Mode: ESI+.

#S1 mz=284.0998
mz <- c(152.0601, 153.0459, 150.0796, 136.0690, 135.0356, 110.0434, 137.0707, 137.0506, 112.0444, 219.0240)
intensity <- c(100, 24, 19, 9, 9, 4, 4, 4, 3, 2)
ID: Tentative composition C10H14N5O5+. This scan alone may not settle the call. Some main peaks are unassigned, so the spectrum may be mixed. It comes off at 36 s.

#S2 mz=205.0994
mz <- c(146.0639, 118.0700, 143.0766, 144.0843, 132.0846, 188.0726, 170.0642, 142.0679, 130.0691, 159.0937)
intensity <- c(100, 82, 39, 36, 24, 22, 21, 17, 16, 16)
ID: Ion C11H13N2O2+, likely [M+H]+ of C11H12N2O2; structure open. Some main peaks are unassigned, so the spectrum may be mixed. It comes off at 59 s.

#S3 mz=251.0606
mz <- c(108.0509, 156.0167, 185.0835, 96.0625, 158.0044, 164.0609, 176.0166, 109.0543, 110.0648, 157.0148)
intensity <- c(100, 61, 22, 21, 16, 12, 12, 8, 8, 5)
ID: Tentative composition C10H11N4O2S+. This scan alone may not settle the call. Some main peaks are unassigned, so the spectrum may be mixed. It comes off at 73 s.

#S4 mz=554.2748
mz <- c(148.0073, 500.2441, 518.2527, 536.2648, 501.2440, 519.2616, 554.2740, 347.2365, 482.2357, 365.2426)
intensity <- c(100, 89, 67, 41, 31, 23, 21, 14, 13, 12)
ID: Tentatively CC(CC(O)C(=O)NCCS(=O)(=O)O)C1CCC2C3C(O)CC4CC(O)CCC4(C)C3CC(O)C12C or a related isomer (C26H45NO8S, [M+Na]+). Likely class: Steroids and steroid derivatives. It comes off at 241 s.
Peaks: 554.2740: C26H45NNaO8S+ precursor; 536.2648: C26H43NNaO7S+ (H2O lost); 148.0073: C4H6NO3S+
Chance of each structure for C26H45NO8S [M+Na]+: CC(CC(O)C(=O)NCCS(=O)(=O)O)C1CCC2C3C(O)CC4CC(O)CCC4(C)C3CC(O)C12C, p=0.39; CC(CC(O)C(=O)NCCS(=O)(=O)O)C1CC(O)C2C3C(O)CC4CC(O)CCC4(C)C3CCC12C, p=0.05; not listed, p=0.56

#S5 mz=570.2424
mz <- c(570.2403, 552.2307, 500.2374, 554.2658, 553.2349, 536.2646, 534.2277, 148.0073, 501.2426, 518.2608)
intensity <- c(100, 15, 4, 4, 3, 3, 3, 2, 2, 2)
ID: Tentative formulas, best first: C34H37NO5P+ (score 0.12, explains 68%). It comes off at 242 s.

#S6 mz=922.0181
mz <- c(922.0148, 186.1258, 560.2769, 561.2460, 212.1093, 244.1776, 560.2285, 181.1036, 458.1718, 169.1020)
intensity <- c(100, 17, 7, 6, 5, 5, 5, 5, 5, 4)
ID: By mass alone: 169.1020 C13H13+. It comes off at 257 s.

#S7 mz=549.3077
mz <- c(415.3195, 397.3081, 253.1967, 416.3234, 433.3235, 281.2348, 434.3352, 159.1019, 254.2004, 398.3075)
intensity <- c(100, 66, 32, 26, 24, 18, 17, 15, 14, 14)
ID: Ion formula C27H49O9S+; adduct and structure open. This scan alone may not settle the call. Some main peaks are unassigned, so the spectrum may be mixed. It comes off at 267 s.

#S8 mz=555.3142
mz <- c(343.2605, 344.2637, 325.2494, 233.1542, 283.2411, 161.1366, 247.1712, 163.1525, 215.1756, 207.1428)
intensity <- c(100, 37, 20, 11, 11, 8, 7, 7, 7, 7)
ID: Tentative composition C29H47O10+. This scan alone may not settle the call. It comes off at 285 s.

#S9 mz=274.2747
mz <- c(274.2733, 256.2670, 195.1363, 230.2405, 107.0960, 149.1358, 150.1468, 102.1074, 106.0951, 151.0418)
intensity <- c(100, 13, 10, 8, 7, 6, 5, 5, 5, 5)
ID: Ion formula C16H36NO2+; adduct and structure open. This scan alone may not settle the call. It comes off at 285 s.

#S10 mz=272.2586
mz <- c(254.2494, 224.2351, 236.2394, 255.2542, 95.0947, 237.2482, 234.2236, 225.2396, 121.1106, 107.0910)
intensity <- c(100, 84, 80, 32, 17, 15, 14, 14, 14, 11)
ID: Ion formula C16H34NO2+; adduct and structure open. This scan alone may not settle the call. It comes off at 296 s.

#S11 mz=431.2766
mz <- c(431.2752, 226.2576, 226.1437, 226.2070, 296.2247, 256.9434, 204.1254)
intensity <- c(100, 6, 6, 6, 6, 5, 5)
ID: Tentative composition C24H40NaO5+. This scan alone may not settle the call. It comes off at 297 s.

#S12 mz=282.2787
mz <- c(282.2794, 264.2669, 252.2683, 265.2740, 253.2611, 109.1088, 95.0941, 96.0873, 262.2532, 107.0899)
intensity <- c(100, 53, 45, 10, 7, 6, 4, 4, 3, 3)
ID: Ion formula C18H36NO+; adduct and structure open. This scan alone may not settle the call. It comes off at 321 s.
Peaks: 282.2794: C18H36NO+ precursor; 264.2669: C18H34N+ (H2O lost); 252.2683: C17H34N+ (CH2O lost)

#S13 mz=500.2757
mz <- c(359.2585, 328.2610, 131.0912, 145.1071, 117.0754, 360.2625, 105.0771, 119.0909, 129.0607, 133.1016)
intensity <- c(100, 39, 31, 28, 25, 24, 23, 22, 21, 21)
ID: Ion formula C25H43NO7P+; adduct and structure open. This scan alone may not settle the call. It comes off at 331 s.

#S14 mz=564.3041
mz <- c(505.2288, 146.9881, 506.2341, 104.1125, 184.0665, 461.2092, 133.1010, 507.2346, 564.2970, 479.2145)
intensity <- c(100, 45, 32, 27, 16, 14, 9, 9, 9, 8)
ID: Tentative composition C28H48NNaO7P+. It comes off at 333 s.

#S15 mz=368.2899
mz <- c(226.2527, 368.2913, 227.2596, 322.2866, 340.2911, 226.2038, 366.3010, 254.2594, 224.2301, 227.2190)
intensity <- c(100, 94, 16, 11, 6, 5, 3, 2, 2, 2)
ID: Tentative formulas, best first: C20H38N3O3+ (score 0.78, explains 65%). The first would be C20H37N3O3 as [M+H]+. Assuming C20H38N3O3+: assigned ions: 322.2866 C19H36N3O+, 226.2527 C15H32N+. Precursor loses CH2O2 to 322.2866. It comes off at 339 s.

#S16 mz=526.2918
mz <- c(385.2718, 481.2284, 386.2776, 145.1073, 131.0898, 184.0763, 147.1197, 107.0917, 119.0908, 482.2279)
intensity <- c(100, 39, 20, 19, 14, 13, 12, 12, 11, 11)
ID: Ion formula C27H45NO7P+; adduct and structure open. It comes off at 342 s.

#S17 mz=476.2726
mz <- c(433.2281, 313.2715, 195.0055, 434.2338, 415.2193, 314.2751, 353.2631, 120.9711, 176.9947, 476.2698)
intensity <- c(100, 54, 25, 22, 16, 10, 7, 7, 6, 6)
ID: Tentative composition C21H44NNaO7P+. This scan alone may not settle the call. Some main peaks are unassigned, so the spectrum may be mixed. It comes off at 351 s.

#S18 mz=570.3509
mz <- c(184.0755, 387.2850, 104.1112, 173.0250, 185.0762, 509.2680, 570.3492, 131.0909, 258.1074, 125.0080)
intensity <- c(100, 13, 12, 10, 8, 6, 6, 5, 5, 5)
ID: Ion C30H53NO7P+, likely [M+H]+ of C30H52NO7P; structure open. Likely class: Glycerophospholipids. This scan alone may not settle the call. It comes off at 357 s.
Peaks: 570.3492: C30H53NO7P+ precursor; 184.0755: C12H10NO+

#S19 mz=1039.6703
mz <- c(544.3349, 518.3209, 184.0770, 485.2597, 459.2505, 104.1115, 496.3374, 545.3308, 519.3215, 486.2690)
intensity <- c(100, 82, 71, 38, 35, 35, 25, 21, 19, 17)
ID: Tentative composition C52H101N2O14P2+. Another ion of the same compound would help confirm this. It comes off at 357 s.

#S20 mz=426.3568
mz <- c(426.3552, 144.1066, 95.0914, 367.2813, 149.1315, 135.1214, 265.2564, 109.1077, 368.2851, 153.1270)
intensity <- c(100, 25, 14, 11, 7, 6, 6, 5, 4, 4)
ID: Ion formula C25H48NO4+; adduct and structure open. It comes off at 363 s.

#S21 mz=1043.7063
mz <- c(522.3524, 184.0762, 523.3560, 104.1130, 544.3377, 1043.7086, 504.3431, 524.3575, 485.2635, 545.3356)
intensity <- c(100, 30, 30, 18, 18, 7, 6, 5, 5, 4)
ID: Ion formula C52H105N2O14P2+; adduct and structure open. Some main peaks are unassigned, so the spectrum may be mixed. It comes off at 363 s.

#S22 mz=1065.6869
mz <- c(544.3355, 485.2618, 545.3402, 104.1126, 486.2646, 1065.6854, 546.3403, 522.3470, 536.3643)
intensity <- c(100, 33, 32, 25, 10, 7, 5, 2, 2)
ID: Ion formula C52H104N2NaO14P2+; adduct and structure open. Some main peaks are unassigned, so the spectrum may be mixed. It comes off at 363 s.

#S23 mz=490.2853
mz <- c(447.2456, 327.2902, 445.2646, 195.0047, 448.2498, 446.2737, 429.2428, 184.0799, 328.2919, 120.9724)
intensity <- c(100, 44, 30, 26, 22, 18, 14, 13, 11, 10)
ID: Probably LPE 17:0, C22H46NO7P, as [M+Na]+. It comes off at 366 s.

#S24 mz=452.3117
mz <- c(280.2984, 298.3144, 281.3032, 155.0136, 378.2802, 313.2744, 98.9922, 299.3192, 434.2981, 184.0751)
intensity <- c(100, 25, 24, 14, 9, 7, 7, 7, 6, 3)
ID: Tentatively the lipid LPE O-17:1 (C22H46NO6P, [M+H]+). This scan alone may not settle the call. It comes off at 370 s.
Peaks: 313.2744: C19H37O3+; 280.2984: C19H38N+

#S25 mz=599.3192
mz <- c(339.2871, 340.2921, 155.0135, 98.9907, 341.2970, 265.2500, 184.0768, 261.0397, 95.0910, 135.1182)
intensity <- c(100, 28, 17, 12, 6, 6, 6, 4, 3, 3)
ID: Ion C27H52O12P+, likely [M+H]+ of C27H51O12P; structure open. Likely class: Glycerophospholipids. This scan alone may not settle the call. It comes off at 372 s.
Peaks: 339.2871: C21H39O3+

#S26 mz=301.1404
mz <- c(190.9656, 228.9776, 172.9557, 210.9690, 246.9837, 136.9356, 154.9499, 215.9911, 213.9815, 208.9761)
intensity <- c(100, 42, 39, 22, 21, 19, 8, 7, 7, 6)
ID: Tentative composition C16H22NaO4+. This scan alone may not settle the call. Some main peaks are unassigned, so the spectrum may be mixed. It comes off at 380 s.

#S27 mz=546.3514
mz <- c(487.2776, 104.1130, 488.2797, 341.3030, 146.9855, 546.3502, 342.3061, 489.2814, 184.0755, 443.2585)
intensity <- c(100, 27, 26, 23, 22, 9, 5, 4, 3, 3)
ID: Tentatively the lipid LPC 18:0 (C26H54NO7P, [M+Na]+). It comes off at 383 s.
Peaks: 546.3502: C26H54NNaO7P+ precursor; 487.2776: C23H45NaO7P+ (C3H9N lost); 341.3030: C21H41O3+

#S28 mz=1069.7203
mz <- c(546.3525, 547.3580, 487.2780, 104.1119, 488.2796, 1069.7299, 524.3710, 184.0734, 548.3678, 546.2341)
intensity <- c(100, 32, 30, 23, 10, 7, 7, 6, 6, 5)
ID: Ion formula C52H108N2NaO14P2+; adduct and structure open. Some main peaks are unassigned, so the spectrum may be mixed. It comes off at 385 s.

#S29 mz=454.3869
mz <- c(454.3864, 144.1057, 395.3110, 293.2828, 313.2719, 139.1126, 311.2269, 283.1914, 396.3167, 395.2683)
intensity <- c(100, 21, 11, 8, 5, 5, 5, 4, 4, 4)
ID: Ion formula C27H52NO4+; adduct and structure open. It comes off at 388 s.

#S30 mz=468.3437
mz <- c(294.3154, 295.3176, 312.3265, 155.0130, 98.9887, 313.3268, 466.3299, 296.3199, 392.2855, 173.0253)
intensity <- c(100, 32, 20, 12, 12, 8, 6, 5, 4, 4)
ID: Ion formula C23H51NO6P+; adduct and structure open. This scan alone may not settle the call. It comes off at 388 s.
Peaks: 312.3265: C20H42NO+; 294.3154: C20H40N+

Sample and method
Source given for the study: animalia
Acquired on: maXis
Preparation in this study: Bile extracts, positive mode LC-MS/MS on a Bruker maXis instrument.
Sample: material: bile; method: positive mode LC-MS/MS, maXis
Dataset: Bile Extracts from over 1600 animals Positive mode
